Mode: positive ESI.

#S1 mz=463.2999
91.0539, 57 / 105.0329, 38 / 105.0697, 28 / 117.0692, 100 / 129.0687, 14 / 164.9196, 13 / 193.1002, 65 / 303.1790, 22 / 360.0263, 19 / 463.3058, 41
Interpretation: Low-mass fragments fit 129.0687 C10H9+, 117.0692 C9H9+, 105.0697 C8H9+, 91.0539 C7H7+. Tentative formulas, best first: C22H43N2O8+, score 0.08. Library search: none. Eluted at 17.4 min.

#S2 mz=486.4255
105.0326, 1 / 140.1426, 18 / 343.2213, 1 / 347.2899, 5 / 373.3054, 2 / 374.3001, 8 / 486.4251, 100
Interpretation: Ion formula probably C28H52N7+. Eluted at 17.4 min.
Peak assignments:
m/z 486.4251 C28H52N7+ precursor
m/z 374.3001 C20H36N7+
m/z 373.3054 C21H37N6+
m/z 347.2899 C19H35N6+
m/z 140.1426 C9H18N+
Chance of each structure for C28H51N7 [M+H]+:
34% CCCCCCCCN(c1nc(N2CCCC2)nc(N2CCCC2)n1)C1CC(C)(C)NC(C)(C)C1
66% none of these

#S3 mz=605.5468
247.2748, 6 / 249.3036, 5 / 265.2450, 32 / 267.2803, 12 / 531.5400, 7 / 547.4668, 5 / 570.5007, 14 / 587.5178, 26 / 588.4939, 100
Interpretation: Ion formula probably C39H73O4+. Some main peaks are unassigned, so the spectrum may be mixed. Eluted at 17.5 min.

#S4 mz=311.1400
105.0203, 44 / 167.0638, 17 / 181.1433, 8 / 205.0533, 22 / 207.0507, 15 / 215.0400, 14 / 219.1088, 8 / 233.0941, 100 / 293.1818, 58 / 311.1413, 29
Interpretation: Ion formula probably C23H19O+. This scan alone may not settle the call. Eluted at 17.5 min.

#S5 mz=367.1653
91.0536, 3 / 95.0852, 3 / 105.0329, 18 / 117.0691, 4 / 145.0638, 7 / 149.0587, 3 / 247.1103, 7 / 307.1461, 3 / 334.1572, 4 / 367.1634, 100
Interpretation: Ion formula probably C21H23N2O4+. Eluted at 17.5 min.
Peak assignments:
m/z 367.1634 C21H23N2O4+ precursor
m/z 247.1103 C18H15O+
m/z 149.0587 C9H9O2+
m/z 145.0638 C10H9O+
m/z 117.0691 C9H9+
m/z 105.0329 C7H5O+
m/z 95.0852 C7H11+
m/z 91.0536 C7H7+

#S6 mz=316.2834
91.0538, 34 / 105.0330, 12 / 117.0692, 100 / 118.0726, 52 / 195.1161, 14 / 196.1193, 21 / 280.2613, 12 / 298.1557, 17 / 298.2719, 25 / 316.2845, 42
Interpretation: Ion formula probably C18H38NO3+. Eluted at 17.6 min.
Peak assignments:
m/z 316.2845 C18H38NO3+ precursor
m/z 298.2719 C18H36NO2+ loss of H2O
m/z 280.2613 C18H34NO+ loss of 2 H2O
m/z 117.0692 C9H9+
m/z 91.0538 C7H7+
Chance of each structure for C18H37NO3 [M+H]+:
34% Prosopine, CC(O)CCCCCCCCCCC1CCC(O)C(CO)N1
66% none of these

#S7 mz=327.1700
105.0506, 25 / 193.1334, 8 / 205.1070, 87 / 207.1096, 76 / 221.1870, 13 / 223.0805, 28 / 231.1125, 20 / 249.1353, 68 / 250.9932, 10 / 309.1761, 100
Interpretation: Ion formula probably C19H23N2O3+. This scan alone may not settle the call. Some main peaks are unassigned, so the spectrum may be mixed. Eluted at 17.6 min.

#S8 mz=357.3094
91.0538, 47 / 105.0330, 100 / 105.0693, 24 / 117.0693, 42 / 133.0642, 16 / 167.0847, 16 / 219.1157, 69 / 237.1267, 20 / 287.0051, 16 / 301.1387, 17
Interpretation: Low-mass fragments fit 117.0693 C9H9+, 105.0693 C8H9+, 91.0538 C7H7+. No formula scored well. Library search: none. Eluted at 17.6 min.

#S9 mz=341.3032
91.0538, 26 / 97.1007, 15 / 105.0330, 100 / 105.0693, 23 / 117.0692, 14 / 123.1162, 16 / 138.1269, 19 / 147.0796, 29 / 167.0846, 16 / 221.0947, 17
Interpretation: Ion C21H41O3+, likely [M+H]+ of C21H40O3; structure open. Eluted at 17.7 min.

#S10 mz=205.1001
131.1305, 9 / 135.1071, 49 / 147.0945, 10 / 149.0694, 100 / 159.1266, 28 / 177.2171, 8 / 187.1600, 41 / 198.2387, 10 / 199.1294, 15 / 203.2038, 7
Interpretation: Ion formula probably C16H13+. This ion alone may not settle the call. Some main peaks are unassigned, so the spectrum may be mixed. Eluted at 17.7 min.

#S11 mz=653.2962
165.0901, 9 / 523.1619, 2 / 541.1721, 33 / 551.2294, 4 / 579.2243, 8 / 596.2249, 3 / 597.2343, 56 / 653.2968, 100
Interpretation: Losses from the precursor: C4H8 to 597.2343. Tentative formulas, best first: C42H41N2O5+, score 0.12. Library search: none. Eluted at 17.8 min.

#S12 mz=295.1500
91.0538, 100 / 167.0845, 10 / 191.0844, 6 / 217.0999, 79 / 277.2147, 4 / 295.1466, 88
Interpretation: Tentative formulas, best first: C20H23S+, score 0.63. Under C20H23S+: main product ions: 217.0999 C17H13+, 191.0844 C15H11+, 167.0845 C13H11+, 91.0538 C7H7+. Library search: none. Eluted at 17.8 min.

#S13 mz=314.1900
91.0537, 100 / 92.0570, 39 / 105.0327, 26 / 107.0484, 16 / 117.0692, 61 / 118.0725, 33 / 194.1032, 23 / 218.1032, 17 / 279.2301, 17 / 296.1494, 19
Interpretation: Low-mass fragments fit 117.0692 C9H9+, 91.0537 C7H7+. No formula scored well. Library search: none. Eluted at 18.0 min.

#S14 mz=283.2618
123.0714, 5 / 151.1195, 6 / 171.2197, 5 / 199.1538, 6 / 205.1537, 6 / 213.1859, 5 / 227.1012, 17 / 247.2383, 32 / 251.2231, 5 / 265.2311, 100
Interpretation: The ion is C18H35O2+. This scan alone may not settle the call. Some main peaks are unassigned, so the spectrum may be mixed. Eluted at 18.1 min.

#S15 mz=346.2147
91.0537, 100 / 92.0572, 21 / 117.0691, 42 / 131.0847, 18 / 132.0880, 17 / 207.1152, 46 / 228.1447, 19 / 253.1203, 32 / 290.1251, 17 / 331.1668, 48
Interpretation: Ion formula probably C24H28NO+. Eluted at 18.1 min.
Peak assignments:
m/z 207.1152 C16H15+
m/z 131.0847 C10H11+
m/z 117.0691 C9H9+
m/z 91.0537 C7H7+

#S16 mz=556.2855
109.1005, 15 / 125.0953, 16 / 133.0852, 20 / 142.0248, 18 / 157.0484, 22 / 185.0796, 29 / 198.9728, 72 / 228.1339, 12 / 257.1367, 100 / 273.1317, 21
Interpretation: Low-mass fragments fit 109.1005 C8H13+. Tentative formulas, best first: C29H43NNaO8+, score 0.17; C31H42NO8+, score 0.09. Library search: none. Eluted at 18.3 min.

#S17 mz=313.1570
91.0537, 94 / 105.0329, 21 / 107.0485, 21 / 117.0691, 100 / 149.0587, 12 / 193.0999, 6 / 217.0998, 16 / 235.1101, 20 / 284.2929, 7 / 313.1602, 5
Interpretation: Ion formula probably C23H21O+. This scan alone may not settle the call. Eluted at 18.4 min.
Peak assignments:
m/z 313.1602 C23H21O+ precursor
m/z 235.1101 C17H15O+ loss of C6H6
m/z 217.0998 C17H13+ loss of C6H8O
m/z 193.0999 C15H13+
m/z 117.0691 C9H9+
m/z 107.0485 C7H7O+
m/z 105.0329 C7H5O+
m/z 91.0537 C7H7+

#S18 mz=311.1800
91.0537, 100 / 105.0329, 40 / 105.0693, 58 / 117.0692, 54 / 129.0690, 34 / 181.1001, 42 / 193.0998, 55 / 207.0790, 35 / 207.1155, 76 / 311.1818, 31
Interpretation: Ion formula probably C24H23+. Eluted at 18.6 min.
Peak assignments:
m/z 207.1155 C16H15+
m/z 193.0998 C15H13+
m/z 181.1001 C14H13+
m/z 129.0690 C10H9+
m/z 117.0692 C9H9+
m/z 105.0693 C8H9+
m/z 91.0537 C7H7+

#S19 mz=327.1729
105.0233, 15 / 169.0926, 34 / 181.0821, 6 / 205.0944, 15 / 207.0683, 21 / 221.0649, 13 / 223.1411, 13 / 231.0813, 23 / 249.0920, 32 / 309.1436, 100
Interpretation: The ion is C24H23O+. This scan alone may not settle the call. Some main peaks are unassigned, so the spectrum may be mixed. Eluted at 18.6 min.

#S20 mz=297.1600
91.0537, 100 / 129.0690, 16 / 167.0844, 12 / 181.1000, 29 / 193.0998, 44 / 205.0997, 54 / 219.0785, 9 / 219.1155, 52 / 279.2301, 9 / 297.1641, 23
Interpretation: Ion formula probably C18H21N2O2+. This scan alone may not settle the call. Eluted at 18.6 min.
Peak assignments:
m/z 219.1155 C17H15+ loss of CH6N2O2
m/z 219.0785 C16H11O+ loss of C2H10N2O
m/z 205.0997 C16H13+ loss of C2H8N2O2
m/z 193.0998 C15H13+
m/z 181.1000 C14H13+
m/z 167.0844 C13H11+
m/z 129.0690 C10H9+
m/z 91.0537 C7H7+

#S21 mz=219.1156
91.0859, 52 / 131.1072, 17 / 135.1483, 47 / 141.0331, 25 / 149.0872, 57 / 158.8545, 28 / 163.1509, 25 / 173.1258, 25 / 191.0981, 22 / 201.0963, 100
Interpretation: Low-mass fragments fit 91.0859 C3H11N2O+. No formula scored well. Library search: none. Eluted at 18.6 min.

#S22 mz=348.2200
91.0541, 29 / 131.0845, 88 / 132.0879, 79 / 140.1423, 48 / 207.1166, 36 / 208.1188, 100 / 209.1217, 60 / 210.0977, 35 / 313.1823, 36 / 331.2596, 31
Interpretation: Losses from the precursor: H2O + NH3 to 313.1823. Low-mass fragments fit 140.1423 C9H18N+, 131.0845 C10H11+, 91.0541 C7H7+. No formula scored well. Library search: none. Eluted at 18.7 min.

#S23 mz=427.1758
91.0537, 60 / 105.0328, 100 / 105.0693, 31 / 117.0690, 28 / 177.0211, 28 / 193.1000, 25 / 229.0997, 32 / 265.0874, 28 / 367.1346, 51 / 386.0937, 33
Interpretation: Low-mass fragments fit 117.0690 C9H9+, 105.0693 C8H9+, 91.0537 C7H7+. No formula scored well. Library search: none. Eluted at 18.7 min.

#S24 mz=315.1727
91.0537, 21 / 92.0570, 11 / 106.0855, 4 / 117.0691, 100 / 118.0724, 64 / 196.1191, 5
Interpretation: Ion formula probably C23H23O+. This scan alone may not settle the call. Eluted at 19.0 min.
Peak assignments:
m/z 117.0691 C9H9+
m/z 91.0537 C7H7+

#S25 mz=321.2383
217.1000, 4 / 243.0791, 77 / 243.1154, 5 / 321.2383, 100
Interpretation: Ion formula probably C18H34NaO3+. This spectrum alone may not be enough to confirm it. Eluted at 19.0 min.

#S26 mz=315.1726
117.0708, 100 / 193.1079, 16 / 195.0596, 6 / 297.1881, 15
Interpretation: Ion formula probably C23H23O+. This scan alone may not settle the call. Eluted at 19.1 min.

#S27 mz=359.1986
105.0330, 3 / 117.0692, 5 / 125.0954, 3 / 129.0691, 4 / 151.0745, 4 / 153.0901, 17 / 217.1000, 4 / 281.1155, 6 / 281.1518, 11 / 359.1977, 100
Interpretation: Losses from the precursor: C6H6 to 281.1518. Low-mass fragments fit 129.0691 C10H9+, 117.0692 C9H9+. No formula scored well. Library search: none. Eluted at 19.1 min.

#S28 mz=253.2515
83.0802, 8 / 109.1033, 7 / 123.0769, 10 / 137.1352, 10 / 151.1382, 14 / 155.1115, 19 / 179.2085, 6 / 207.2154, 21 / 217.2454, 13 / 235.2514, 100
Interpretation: The ion is C17H33O+. This scan alone may not settle the call. Some main peaks are unassigned, so the spectrum may be mixed. Eluted at 19.3 min.

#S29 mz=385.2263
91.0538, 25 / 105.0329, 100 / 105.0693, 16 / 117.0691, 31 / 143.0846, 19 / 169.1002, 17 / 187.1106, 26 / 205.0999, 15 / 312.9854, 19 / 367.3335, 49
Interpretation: Low-mass fragments fit 169.1002 C13H13+, 143.0846 C11H11+, 117.0691 C9H9+, 105.0693 C8H9+, 91.0538 C7H7+. No formula scored well. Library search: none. Eluted at 19.3 min.

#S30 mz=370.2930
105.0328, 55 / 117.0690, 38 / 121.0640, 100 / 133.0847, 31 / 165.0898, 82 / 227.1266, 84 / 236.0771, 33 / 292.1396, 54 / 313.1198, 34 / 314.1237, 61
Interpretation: Ion C21H40NO4+, likely [M+NH4]+ of C21H36O4; structure open. Eluted at 19.4 min.
Peak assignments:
m/z 227.1266 C12H19O4+
m/z 165.0898 C10H13O2+
m/z 121.0640 C8H9O+
m/z 117.0690 C9H9+
m/z 105.0328 C7H5O+

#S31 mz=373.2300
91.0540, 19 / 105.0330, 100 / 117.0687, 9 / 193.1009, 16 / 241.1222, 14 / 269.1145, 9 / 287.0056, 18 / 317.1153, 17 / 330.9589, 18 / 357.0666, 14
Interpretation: Low-mass fragments fit 117.0687 C9H9+, 91.0540 C7H7+. No formula scored well. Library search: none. Eluted at 19.5 min.

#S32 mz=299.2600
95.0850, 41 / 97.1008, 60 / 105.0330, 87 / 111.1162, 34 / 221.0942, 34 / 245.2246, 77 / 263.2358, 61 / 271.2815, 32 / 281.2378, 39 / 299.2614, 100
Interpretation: Low-mass fragments fit 97.1008 C7H13+, 95.0850 C7H11+. No formula scored well. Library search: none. Eluted at 19.6 min.

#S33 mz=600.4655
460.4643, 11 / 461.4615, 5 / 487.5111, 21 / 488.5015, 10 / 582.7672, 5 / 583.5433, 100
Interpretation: The ion is C30H66NO10+. This scan alone may not settle the call. Some main peaks are unassigned, so the spectrum may be mixed. Eluted at 19.7 min.

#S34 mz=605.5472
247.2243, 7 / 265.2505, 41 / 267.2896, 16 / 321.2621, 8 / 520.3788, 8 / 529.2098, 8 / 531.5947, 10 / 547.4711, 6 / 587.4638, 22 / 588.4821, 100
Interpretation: Ion formula probably C39H73O4+. Eluted at 19.7 min.

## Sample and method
Source: Homo sapiens
MS platform: LTQ Orbitrap Velos
Run details: extract: MPLEx chloroform/methanol, lipid phase; material: primary human airway epithelial cells; time: 48 h; treatment: icMERS-CoV infection; method: lipidomics, positive mode, LC-MS/MS, LTQ Orbitrap Velos
Project: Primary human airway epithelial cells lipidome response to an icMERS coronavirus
